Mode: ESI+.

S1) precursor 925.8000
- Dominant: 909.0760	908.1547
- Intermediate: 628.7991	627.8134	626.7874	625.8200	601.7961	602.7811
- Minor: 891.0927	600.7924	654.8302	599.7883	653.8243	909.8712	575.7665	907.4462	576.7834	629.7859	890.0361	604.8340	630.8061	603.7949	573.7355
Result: Best ion formula, uncertain: C59H106NO6+. What was isolated is the M+1 isotope of that ion. RT 70.5 min.

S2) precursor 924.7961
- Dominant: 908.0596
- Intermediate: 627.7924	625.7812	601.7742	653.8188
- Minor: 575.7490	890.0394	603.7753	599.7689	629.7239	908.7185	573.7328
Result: Best ion formula, uncertain: C59H106NO6+. Much of the strong signal is not assigned to this ion. RT 70.6 min.

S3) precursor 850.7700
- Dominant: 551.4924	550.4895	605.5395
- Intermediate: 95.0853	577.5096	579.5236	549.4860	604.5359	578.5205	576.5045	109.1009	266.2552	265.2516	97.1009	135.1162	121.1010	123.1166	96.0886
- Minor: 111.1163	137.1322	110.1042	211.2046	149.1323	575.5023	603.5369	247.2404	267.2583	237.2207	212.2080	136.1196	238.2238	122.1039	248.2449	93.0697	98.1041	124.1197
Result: Best ion formula, uncertain: C53H102NO6+. What was isolated is the M+2 isotope of that ion. Estimated probability 0.52. RT 70.6 min.

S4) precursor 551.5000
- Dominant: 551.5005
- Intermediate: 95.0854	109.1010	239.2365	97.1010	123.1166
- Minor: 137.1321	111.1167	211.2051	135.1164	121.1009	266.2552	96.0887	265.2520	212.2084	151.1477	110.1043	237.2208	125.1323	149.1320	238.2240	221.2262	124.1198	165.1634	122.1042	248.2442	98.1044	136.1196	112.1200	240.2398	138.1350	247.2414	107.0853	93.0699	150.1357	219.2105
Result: Best ion formula, uncertain: C35H67O4+. This scan alone may not settle the call. Estimated probability 0.79. RT 70.6 min.
Assigned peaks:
95.0854: C7H11+
97.1010: C7H13+
107.0853: C8H11+
109.1010: C8H13+
111.1167: C8H15+
121.1009: C9H13+
123.1166: C9H15+
125.1323: C9H17+
135.1164: C10H15+
137.1321: C10H17+
149.1320: C11H17+
151.1477: C11H19+
165.1634: C12H21+
211.2051: C14H27O+
221.2262: C16H29+
237.2208: C16H29O+
239.2365: C16H31O+
247.2414: C18H31+
265.2520: C18H33O+
551.5005: C35H67O4+ (precursor)

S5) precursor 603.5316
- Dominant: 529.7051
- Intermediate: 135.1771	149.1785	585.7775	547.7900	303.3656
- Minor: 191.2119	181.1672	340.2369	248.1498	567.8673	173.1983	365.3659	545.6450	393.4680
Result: The ion is C39H71O4+. This scan alone may not settle the call. RT 70.7 min.

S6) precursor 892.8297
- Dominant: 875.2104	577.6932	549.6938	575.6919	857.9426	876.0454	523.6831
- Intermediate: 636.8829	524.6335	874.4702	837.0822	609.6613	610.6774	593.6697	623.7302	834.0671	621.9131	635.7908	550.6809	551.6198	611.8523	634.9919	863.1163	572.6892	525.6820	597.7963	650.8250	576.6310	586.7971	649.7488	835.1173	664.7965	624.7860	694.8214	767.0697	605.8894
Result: Best ion formula, uncertain: C56H110NO6+. RT 70.7 min.

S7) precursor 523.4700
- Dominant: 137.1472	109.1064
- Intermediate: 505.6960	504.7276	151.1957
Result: The ion is C33H63O4+. This scan alone may not settle the call. RT 70.8 min.

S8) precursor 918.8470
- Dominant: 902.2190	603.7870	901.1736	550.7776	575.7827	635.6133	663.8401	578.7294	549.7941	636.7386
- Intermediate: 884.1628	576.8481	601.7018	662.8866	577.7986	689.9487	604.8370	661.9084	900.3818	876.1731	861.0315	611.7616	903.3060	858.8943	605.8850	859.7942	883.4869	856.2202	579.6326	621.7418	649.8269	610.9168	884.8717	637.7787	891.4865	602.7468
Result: Best ion formula, uncertain: C58H112NO6+. RT 70.8 min.

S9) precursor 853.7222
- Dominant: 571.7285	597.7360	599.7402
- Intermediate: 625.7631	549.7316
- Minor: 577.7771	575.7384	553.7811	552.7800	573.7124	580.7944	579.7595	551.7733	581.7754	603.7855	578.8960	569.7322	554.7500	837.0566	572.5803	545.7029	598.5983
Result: The ion is C53H98NaO6+. This scan alone may not settle the call. RT 70.8 min.

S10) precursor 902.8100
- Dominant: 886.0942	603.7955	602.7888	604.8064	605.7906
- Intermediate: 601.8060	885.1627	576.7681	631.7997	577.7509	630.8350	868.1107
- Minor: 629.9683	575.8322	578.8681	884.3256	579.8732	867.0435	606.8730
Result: Best ion formula, uncertain: C57H108NO6+. RT 70.8 min.

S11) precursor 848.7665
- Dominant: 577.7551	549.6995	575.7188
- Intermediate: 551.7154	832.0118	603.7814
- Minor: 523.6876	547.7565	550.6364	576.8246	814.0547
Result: Best ion formula, uncertain: C53H102NO6+. RT 70.9 min.

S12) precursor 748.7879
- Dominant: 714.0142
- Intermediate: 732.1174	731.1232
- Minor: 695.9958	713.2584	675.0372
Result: Best ion formula, uncertain: C50H102NO2+. This scan alone may not settle the call. Much of the strong signal is not assigned to this ion. RT 71.0 min.

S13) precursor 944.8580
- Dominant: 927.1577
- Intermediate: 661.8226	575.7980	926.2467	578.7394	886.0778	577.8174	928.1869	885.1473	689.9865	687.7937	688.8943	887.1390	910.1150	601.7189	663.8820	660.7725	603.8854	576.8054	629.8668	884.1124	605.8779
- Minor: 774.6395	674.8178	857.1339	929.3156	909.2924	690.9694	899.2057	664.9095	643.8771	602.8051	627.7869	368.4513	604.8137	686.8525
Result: Best ion formula, uncertain: C60H114NO6+. This scan alone may not settle the call. RT 71.0 min.

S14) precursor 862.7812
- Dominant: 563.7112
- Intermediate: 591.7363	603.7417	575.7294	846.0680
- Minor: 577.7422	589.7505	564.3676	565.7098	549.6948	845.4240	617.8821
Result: Best ion formula, uncertain: C54H104NO6+. This scan alone may not settle the call. RT 71.0 min.

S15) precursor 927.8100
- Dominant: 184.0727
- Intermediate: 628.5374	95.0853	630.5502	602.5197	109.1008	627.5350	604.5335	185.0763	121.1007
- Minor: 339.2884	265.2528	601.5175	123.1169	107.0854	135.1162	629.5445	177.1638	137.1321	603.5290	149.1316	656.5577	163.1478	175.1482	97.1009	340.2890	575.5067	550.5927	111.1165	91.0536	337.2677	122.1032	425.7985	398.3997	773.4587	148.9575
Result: Fragments with one fitting formula: 149.1316 C11H17+, 137.1321 C10H17+, 135.1162 C10H15+, 123.1169 C9H15+, 121.1007 C9H13+, 109.1008 C8H13+, 107.0854 C8H11+, 95.0853 C7H11+. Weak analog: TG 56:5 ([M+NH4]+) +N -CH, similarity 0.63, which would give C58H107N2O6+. RT 71.0 min.

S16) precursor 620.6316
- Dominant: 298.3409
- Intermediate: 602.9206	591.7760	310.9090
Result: Best ion formula, uncertain: C41H82NO2+. This scan alone may not settle the call. RT 71.1 min.

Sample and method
Sample origin: Homo sapiens
Instrument: LTQ Orbitrap Velos
Method: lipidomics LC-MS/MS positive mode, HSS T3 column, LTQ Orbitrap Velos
Time: 12 h
Treatment: icMERS-CoV infection
Material: primary human airway epithelial cells
Study: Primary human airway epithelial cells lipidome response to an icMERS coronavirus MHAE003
